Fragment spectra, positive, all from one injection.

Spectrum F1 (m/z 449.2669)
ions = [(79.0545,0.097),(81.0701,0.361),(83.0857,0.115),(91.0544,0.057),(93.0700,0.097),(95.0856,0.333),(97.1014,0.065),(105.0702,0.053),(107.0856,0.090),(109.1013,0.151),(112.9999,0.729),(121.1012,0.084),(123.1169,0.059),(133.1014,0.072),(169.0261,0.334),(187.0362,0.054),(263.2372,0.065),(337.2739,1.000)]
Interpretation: [M+H]+ of C22H41O7P; a weak lead is CCCCCC=CCC=CCCCCCCCC(=O)OCC(O)COP(=O)(O)OC or something close to it. Likely class: Glycerophospholipids. (p = 0.52). Eluted at 7.7 min.
Chance of each structure for C22H41O7P [M+H]+: CCCCCC=CCC=CCCCCCCCC(=O)OCC(O)COP(=O)(O)OC (0.26); CCCCCC=CCC=CCCCCCCCC(=O)OC(CO)COP(=O)(O)OC (in silico) (0.05); something else (0.69)
Peaks: 79.0545 C6H7+; 81.0701 C6H9+; 83.0857 C6H11+; 91.0544 C7H7+; 93.0700 C7H9+; 95.0856 C7H11+; 97.1014 C7H13+; 105.0702 C8H9+; 107.0856 C8H11+; 109.1013 C8H13+; 112.9999 CH6O4P+; 123.1169 C9H15+; 133.1014 C10H13+; 169.0261 C4H10O5P+; 187.0362 C4H12O6P+; 263.2372 C18H31O+; 337.2739 C21H37O3+

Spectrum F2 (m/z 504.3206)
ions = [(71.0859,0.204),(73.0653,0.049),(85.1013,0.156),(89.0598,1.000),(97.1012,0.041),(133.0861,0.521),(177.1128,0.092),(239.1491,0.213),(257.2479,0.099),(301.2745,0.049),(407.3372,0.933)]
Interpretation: [M+NH4]+ of C22H46O9S; probably C12-alkyl-5-ethoxy-sulfate, CCCCCCCCCCCCOCCOCCOCCOCCOCCOS(=O)(=O)O or a near isomer. Likely class: Organic sulfuric acids and derivatives. (p = 0.73). Eluted at 7.7 min.
Chance of each structure for C22H46O9S [M+NH4]+: C12-alkyl-5-ethoxy-sulfate, CCCCCCCCCCCCOCCOCCOCCOCCOCCOS(=O)(=O)O (0.73); something else (0.27)
Peaks: 71.0859 C5H11+; 73.0653 C4H9O+; 85.1013 C6H13+; 89.0598 C4H9O2+; 97.1012 C7H13+; 133.0861 C6H13O3+; 177.1128 C8H17O4+; 239.1491 C10H23O6+; 257.2479 C16H33O2+; 301.2745 C18H37O3+; 407.3372 C22H47O6+

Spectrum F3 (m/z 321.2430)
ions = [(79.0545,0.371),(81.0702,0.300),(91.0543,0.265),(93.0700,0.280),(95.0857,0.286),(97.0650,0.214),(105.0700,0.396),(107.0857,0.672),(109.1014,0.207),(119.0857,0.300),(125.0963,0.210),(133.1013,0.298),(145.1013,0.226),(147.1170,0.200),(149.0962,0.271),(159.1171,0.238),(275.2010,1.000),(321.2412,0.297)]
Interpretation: A weak lead: FA 18:4;O ethyl ester, C20H32O3, [M+H]+. (p = 0.61). Eluted at 7.7 min.
Peaks: 79.0545 C6H7+; 81.0702 C6H9+; 91.0543 C7H7+; 93.0700 C7H9+; 95.0857 C7H11+; 97.0650 C6H9O+; 105.0700 C8H9+; 107.0857 C8H11+; 109.1014 C8H13+; 119.0857 C9H11+; 125.0963 C8H13O+; 133.1013 C10H13+; 145.1013 C11H13+; 147.1170 C11H15+; 149.0962 C10H13O+; 159.1171 C12H15+; 275.2010 C18H27O2+; 321.2412 precursor

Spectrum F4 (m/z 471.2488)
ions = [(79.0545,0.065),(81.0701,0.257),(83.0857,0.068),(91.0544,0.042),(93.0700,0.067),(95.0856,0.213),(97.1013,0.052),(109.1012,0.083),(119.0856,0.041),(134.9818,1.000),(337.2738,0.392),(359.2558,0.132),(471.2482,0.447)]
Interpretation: [M+Na]+ of C22H41O7P; a weak lead is CCCCCC=CCC=CCCCCCCCC(=O)OCC(O)COP(=O)(O)OC or something close to it. Likely class: Glycerophospholipids. (p = 0.52). Eluted at 7.7 min.
Chance of each structure for C22H41O7P [M+Na]+: CCCCCC=CCC=CCCCCCCCC(=O)OCC(O)COP(=O)(O)OC (0.34); CCCCCC=CCC=CCCCCCCCC(=O)OC(CO)COP(=O)(O)OC (in silico) (0.06); something else (0.60)
Peaks: 79.0545 C6H7+; 81.0701 C6H9+; 83.0857 C6H11+; 91.0544 C7H7+; 93.0700 C7H9+; 95.0856 C7H11+; 97.1013 C7H13+; 109.1012 C8H13+; 119.0856 C9H11+; 134.9818 CH5NaO4P+; 337.2738 C21H37O3+; 359.2558 C21H36NaO3+; 471.2482 precursor

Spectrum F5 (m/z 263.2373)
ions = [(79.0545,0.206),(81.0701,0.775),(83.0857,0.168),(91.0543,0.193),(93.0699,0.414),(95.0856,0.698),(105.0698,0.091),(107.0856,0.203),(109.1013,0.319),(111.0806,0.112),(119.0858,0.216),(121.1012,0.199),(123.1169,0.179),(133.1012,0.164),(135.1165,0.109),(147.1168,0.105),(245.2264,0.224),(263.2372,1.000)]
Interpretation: The ion is C18H31O+. Likely class: Fatty Acyls. (p = 1.00). Eluted at 7.7 min.
Peaks: 79.0545 C6H7+; 81.0701 C6H9+; 83.0857 C6H11+; 91.0543 C7H7+; 93.0699 C7H9+; 95.0856 C7H11+; 105.0698 C8H9+; 107.0856 C8H11+; 109.1013 C8H13+; 111.0806 C7H11O+; 119.0858 C9H11+; 123.1169 C9H15+; 133.1012 C10H13+; 135.1165 C10H15+; 147.1168 C11H15+; 245.2264 C18H29+; 263.2372 precursor

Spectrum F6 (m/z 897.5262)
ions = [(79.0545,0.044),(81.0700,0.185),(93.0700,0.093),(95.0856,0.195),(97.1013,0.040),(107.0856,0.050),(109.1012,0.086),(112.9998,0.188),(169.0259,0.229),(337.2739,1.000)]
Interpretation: C44H83O14P2+; most likely C22H41O7P as [2M+H]+. No structure assigned. This ion alone may not settle the call. (p = 0.86). Eluted at 7.8 min.
Peaks: 79.0545 C6H7+; 81.0700 C6H9+; 93.0700 C7H9+; 95.0856 C7H11+; 97.1013 C7H13+; 107.0856 C8H11+; 109.1012 C8H13+; 112.9998 CH6O4P+; 169.0259 C4H10O5P+; 337.2739 C21H37O3+

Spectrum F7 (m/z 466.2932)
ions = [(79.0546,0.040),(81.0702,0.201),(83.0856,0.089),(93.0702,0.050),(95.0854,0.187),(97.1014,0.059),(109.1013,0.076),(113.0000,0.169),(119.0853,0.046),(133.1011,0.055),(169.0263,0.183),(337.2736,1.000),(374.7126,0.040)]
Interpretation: [M+NH4]+ of C22H41O7P; a weak lead is CCCCCC=CCC=CCCCCCCCC(=O)OCC(O)COP(=O)(O)OC or something close to it. Likely class: Glycerophospholipids. (p = 0.51). Eluted at 7.8 min.
Chance of each structure for C22H41O7P [M+NH4]+: CCCCCC=CCC=CCCCCCCCC(=O)OCC(O)COP(=O)(O)OC (0.51); CCCCCC=CCC=CCCCCCCCC(=O)OC(CO)COP(=O)(O)OC (in silico) (0.04); something else (0.45)
Peaks: 79.0546 C6H7+; 81.0702 C6H9+; 83.0856 C6H11+; 93.0702 C7H9+; 95.0854 C7H11+; 97.1014 C7H13+; 109.1013 C8H13+; 113.0000 CH6O4P+; 119.0853 C9H11+; 133.1011 C10H13+; 169.0263 C4H10O5P+; 337.2736 C21H37O3+

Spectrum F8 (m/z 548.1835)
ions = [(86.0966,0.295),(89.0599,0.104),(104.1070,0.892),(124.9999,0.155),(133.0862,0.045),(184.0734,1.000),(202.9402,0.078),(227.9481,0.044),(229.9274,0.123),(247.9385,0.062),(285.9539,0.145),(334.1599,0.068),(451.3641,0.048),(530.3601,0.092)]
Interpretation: Small ions: 104.1070 C5H14NO+, 89.0599 C4H9O2+, 86.0966 C5H12N+. Eluted at 7.8 min.

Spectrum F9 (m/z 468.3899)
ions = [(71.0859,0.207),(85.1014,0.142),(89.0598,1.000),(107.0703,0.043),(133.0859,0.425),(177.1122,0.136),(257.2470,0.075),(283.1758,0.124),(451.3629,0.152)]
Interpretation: [M+NH4]+ of C24H50O7; a weak lead is Hexaethylene glycol monododecyl ether, CCCCCCCCCCCCOCCOCCOCCOCCOCCOCCO or something close to it. Likely class: Organooxygen compounds. (p = 0.53). Eluted at 7.8 min.
Chance of each structure for C24H50O7 [M+NH4]+: Hexaethylene glycol monododecyl ether, CCCCCCCCCCCCOCCOCCOCCOCCOCCOCCO (0.34); something else (0.66)
Peaks: 71.0859 C5H11+; 85.1014 C6H13+; 107.0703 C4H11O3+; 257.2470 C16H33O2+; 283.1758 C12H27O7+; 451.3629 C24H51O7+

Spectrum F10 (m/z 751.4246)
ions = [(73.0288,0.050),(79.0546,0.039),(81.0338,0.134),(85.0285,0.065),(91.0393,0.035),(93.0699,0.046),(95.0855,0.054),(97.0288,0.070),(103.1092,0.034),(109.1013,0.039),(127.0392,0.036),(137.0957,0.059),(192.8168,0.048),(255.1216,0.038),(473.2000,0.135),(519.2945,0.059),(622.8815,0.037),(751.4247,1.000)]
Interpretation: Tentative formulas, best first: C38H64NaO13+ (77% of fragment height). Small ions: 137.0957 C9H13O+, 127.0392 C6H7O3+, 109.1013 C8H13+, 97.0288 C5H5O2+, 95.0855 C7H11+, 93.0699 C7H9+, 91.0393 C3H7O3+, 85.0285 C4H5O2+, 81.0338 C5H5O+, 79.0546 C6H7+, 73.0288 C3H5O2+. Eluted at 7.8 min.

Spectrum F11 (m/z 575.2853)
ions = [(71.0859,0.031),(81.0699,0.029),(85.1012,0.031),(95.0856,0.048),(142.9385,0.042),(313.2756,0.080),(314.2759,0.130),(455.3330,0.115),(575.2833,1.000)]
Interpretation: Small ions: 95.0856 C7H11+, 85.1012 C6H13+, 81.0699 C6H9+, 71.0859 C5H11+. Eluted at 7.9 min.

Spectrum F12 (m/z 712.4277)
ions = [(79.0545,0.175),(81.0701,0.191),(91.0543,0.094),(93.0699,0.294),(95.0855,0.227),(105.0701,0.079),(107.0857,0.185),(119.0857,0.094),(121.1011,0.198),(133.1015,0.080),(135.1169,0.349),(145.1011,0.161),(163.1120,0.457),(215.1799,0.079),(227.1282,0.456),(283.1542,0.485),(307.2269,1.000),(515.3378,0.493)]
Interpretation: C37H62NO12+; most likely C37H58O12 as [M+NH4]+. No structure assigned. (p = 0.84). Eluted at 7.9 min.
Peaks: 79.0545 C6H7+; 81.0701 C6H9+; 91.0543 C7H7+; 93.0699 C7H9+; 95.0855 C7H11+; 105.0701 C8H9+; 107.0857 C8H11+; 119.0857 C9H11+; 133.1015 C10H13+; 135.1169 C10H15+; 145.1011 C11H13+; 163.1120 C11H15O+; 215.1799 C16H23+; 227.1282 C12H19O4+; 283.1542 C15H23O5+; 307.2269 C19H31O3+; 515.3378 C31H47O6+

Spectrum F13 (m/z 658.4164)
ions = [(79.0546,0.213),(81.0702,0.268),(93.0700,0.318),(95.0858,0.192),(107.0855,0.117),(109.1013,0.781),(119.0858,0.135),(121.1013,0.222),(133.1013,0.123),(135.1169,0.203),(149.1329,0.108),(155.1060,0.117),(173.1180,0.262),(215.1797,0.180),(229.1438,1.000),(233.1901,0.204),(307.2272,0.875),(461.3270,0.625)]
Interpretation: C34H60NO11+; most likely C34H56O11 as [M+NH4]+. No structure assigned. (p = 0.82). Eluted at 7.9 min.
Peaks: 79.0546 C6H7+; 81.0702 C6H9+; 93.0700 C7H9+; 95.0858 C7H11+; 107.0855 C8H11+; 109.1013 C8H13+; 119.0858 C9H11+; 133.1013 C10H13+; 135.1169 C10H15+; 149.1329 C11H17+; 155.1060 C9H15O2+; 173.1180 C9H17O3+; 215.1797 C16H23+; 229.1438 C12H21O4+; 233.1901 C16H25O+; 307.2272 C19H31O3+; 461.3270 C28H45O5+

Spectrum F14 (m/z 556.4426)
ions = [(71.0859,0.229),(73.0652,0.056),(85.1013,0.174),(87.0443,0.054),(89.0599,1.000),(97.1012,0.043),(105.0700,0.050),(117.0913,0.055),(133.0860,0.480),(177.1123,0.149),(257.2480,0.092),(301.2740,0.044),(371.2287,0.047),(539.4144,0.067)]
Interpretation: [M+NH4]+ of C28H58O9; a weak lead is Octaethylene glycol monododecyl ether, CCCCCCCCCCCCOCCOCCOCCOCCOCCOCCOCCOCCO or something close to it. Likely class: Organooxygen compounds. (p = 0.53). Eluted at 7.9 min.
Chance of each structure for C28H58O9 [M+NH4]+: Octaethylene glycol monododecyl ether, CCCCCCCCCCCCOCCOCCOCCOCCOCCOCCOCCOCCO (0.35); something else (0.65)
Peaks: 71.0859 C5H11+; 73.0652 C4H9O+; 85.1013 C6H13+; 87.0443 C4H7O2+; 89.0599 C4H9O2+; 97.1012 C7H13+; 105.0700 C8H9+; 117.0913 C6H13O2+; 133.0860 C6H13O3+; 177.1123 C8H17O4+; 257.2480 C16H33O2+; 301.2740 C18H37O3+; 371.2287 C16H35O9+; 539.4144 C28H59O9+

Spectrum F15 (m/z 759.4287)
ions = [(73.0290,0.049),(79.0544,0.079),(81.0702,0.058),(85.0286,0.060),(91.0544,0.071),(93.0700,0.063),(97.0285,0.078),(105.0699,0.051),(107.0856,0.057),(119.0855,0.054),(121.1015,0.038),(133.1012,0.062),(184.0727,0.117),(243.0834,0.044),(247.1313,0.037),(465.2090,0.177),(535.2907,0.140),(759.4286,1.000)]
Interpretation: Tentative formulas, best first: C40H64NaO12+ (92% of fragment height). Small ions: 133.1012 C10H13+, 119.0855 C9H11+, 107.0856 C8H11+, 105.0699 C8H9+, 97.0285 C5H5O2+, 93.0700 C7H9+, 91.0544 C7H7+, 85.0286 C4H5O2+, 81.0702 C6H9+, 79.0544 C6H7+. Eluted at 7.9 min.

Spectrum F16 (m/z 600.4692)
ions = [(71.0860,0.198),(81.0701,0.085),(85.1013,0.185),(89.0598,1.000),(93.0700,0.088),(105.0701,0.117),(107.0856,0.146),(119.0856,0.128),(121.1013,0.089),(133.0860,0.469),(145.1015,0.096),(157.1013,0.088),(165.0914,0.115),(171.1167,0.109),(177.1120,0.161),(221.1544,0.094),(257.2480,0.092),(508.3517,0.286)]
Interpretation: [M+NH4]+ of C30H62O10; probably Polidocanol, CCCCCCCCCCCCOCCOCCOCCOCCOCCOCCOCCOCCOCCO or a near isomer. Likely class: Organooxygen compounds. (p = 0.81). Eluted at 8.0 min.
Chance of each structure for C30H62O10 [M+NH4]+: Polidocanol, CCCCCCCCCCCCOCCOCCOCCOCCOCCOCCOCCOCCOCCO (0.81); something else (0.19)
Peaks: 71.0860 C5H11+; 81.0701 C6H9+; 85.1013 C6H13+; 89.0598 C4H9O2+; 93.0700 C7H9+; 105.0701 C8H9+; 107.0856 C8H11+; 119.0856 C9H11+; 133.0860 C6H13O3+; 145.1015 C11H13+; 157.1013 C12H13+; 165.0914 C10H13O2+; 171.1167 C13H15+; 177.1120 C8H17O4+; 221.1544 C14H21O2+; 257.2480 C16H33O2+

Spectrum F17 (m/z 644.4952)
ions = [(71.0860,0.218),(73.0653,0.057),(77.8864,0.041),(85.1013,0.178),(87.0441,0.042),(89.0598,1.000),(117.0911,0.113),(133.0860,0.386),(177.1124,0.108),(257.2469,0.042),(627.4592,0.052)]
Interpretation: [M+NH4]+ of C32H66O11; a weak lead is CCCCCCCCCCCCOCCOCCOCCOCCOCCOCCOCCOCCOCCOCCO or something close to it. Likely class: Organooxygen compounds. (p = 0.51). Eluted at 8.0 min.
Chance of each structure for C32H66O11 [M+NH4]+: CCCCCCCCCCCCOCCOCCOCCOCCOCCOCCOCCOCCOCCOCCO (0.51); something else (0.49)
Peaks: 71.0860 C5H11+; 73.0653 C4H9O+; 85.1013 C6H13+; 87.0441 C4H7O2+; 89.0598 C4H9O2+; 117.0911 C6H13O2+; 133.0860 C6H13O3+; 177.1124 C8H17O4+; 257.2469 C16H33O2+

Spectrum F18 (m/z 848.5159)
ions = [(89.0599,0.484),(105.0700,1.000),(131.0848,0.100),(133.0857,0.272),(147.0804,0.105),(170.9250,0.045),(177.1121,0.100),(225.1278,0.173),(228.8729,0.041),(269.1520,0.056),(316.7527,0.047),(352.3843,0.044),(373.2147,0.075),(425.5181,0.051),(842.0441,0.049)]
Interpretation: Best ion formula, uncertain: C46H74NO13+. (p = 0.56). Eluted at 8.1 min.
Peaks: 105.0700 C8H9+; 131.0848 C10H11+; 147.0804 C10H11O+; 225.1278 C16H17O+

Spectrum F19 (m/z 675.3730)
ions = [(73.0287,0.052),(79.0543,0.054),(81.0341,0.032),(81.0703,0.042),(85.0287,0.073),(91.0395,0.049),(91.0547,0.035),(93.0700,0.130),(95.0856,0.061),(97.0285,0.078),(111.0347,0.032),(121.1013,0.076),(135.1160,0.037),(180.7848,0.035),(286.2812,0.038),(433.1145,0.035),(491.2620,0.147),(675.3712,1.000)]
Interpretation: Tentative formulas, best first: C35H56NaO11+ (72% of fragment height). Small ions: 97.0285 C5H5O2+, 95.0856 C7H11+, 93.0700 C7H9+, 91.0547 C7H7+, 91.0395 C3H7O3+, 85.0287 C4H5O2+, 81.0703 C6H9+, 79.0543 C6H7+, 73.0287 C3H5O2+. Eluted at 8.1 min.

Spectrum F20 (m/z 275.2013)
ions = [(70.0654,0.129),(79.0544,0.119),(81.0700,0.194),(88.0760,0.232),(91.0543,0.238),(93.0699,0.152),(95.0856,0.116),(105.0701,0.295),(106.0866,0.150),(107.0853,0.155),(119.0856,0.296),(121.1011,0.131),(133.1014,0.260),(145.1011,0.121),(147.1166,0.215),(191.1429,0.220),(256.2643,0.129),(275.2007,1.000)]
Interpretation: Small ions: 147.1166 C11H15+, 145.1011 C11H13+, 133.1014 C10H13+, 119.0856 C9H11+, 107.0853 C8H11+, 105.0701 C8H9+, 95.0856 C7H11+, 93.0699 C7H9+, 91.0543 C7H7+, 81.0700 C6H9+, 79.0544 C6H7+, 70.0654 C4H8N+. Eluted at 8.1 min.

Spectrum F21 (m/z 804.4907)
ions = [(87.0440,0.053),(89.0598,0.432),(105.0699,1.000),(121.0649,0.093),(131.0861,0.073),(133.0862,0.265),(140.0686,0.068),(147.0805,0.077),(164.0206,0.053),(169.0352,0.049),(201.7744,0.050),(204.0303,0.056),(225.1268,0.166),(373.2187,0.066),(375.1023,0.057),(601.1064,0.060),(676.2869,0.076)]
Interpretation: Best ion formula, uncertain: C44H70NO12+. (p = 0.76). Eluted at 8.1 min.
Peaks: 87.0440 C4H7O2+; 105.0699 C8H9+; 121.0649 C8H9O+; 131.0861 C10H11+; 147.0805 C10H11O+; 169.0352 C4H9O7+; 225.1268 C16H17O+; 375.1023 C26H15O3+

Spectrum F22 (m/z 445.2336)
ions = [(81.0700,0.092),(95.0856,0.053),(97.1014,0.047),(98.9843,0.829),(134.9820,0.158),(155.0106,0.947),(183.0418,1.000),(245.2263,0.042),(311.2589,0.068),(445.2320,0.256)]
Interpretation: Best ion formula, uncertain: C20H39NaO7P+. This scan alone may not settle the call. (p = 0.69). Eluted at 8.1 min.
Peaks: 81.0700 C6H9+; 95.0856 C7H11+; 97.1014 C7H13+; 134.9820 CH5NaO4P+; 245.2263 C18H29+; 311.2589 C19H35O3+; 445.2320 precursor

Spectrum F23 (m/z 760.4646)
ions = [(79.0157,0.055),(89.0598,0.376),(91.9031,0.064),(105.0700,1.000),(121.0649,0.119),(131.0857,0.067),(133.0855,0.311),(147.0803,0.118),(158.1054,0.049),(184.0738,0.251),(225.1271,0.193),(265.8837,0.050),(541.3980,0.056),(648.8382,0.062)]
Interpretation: Small ions: 133.0855 C6H13O3+, 131.0857 C10H11+, 121.0649 C8H9O+, 105.0700 C8H9+, 89.0598 C4H9O2+. Eluted at 8.1 min.

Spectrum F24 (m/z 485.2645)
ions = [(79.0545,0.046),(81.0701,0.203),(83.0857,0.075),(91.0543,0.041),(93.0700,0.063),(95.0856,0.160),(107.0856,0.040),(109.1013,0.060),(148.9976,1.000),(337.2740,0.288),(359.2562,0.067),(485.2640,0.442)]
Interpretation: [M+Na]+ of C23H43O7P; a weak lead is CCCCCC=CCC=CCCCCCCCC(=O)OCC(O)COP(=O)(O)OCC or something close to it. Likely class: Glycerophospholipids. (p = 0.52). Eluted at 8.2 min.
Chance of each structure for C23H43O7P [M+Na]+: CCCCCC=CCC=CCCCCCCCC(=O)OCC(O)COP(=O)(O)OCC (0.21); CCCCCC=CCC=CCCCCCCCC(=O)OCC(O)COP(=O)(OC)OC (in silico) (0.08); something else (0.71)
Peaks: 79.0545 C6H7+; 81.0701 C6H9+; 83.0857 C6H11+; 91.0543 C7H7+; 93.0700 C7H9+; 95.0856 C7H11+; 107.0856 C8H11+; 109.1013 C8H13+; 148.9976 C2H7NaO4P+; 337.2740 C21H37O3+; 359.2562 C21H36NaO3+; 485.2640 precursor

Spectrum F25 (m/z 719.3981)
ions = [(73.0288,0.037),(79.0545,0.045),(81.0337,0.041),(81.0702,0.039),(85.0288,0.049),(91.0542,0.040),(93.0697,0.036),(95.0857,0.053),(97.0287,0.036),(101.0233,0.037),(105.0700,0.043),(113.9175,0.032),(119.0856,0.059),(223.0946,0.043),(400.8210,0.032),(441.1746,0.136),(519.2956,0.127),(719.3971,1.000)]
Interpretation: Best ion formula, uncertain: C37H60NaO12+. (p = 0.57). Eluted at 8.2 min.
Peaks: 73.0288 C3H5O2+; 79.0545 C6H7+; 81.0337 C5H5O+; 81.0702 C6H9+; 85.0288 C4H5O2+; 91.0542 C7H7+; 93.0697 C7H9+; 95.0857 C7H11+; 97.0287 C5H5O2+; 101.0233 C4H5O3+; 105.0700 C8H9+; 119.0856 C9H11+; 223.0946 C10H16NaO4+; 519.2956 C29H43O8+; 719.3971 precursor

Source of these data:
The study covers: Homo sapiens, Solanum lycopersicum
Instrument: Q Exactive
Preparation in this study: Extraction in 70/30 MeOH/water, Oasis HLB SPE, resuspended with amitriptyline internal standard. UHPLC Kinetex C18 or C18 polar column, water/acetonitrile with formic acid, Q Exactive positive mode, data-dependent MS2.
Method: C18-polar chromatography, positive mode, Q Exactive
Group: mixture percent fecal 1_fecal 2_tomato_serum: 0_0_75_25
Material: mixture of extracts
Extract: 70/30 methanol/water, SPE
Dataset: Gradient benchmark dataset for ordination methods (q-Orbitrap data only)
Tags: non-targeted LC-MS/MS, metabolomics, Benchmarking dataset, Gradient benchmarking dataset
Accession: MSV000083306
